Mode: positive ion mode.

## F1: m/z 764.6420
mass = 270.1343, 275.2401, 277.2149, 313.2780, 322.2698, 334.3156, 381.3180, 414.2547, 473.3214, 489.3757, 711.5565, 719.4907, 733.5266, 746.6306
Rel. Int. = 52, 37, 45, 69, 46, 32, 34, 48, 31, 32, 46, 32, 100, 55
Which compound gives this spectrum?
Losses from the precursor: H2O to 746.6306. Retention time: 8.6 min.

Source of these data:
Species: Lecanicillium psalliotae
Acquired on: Xevo TQ MS
Medium: brown rice
Strain: H35
Title: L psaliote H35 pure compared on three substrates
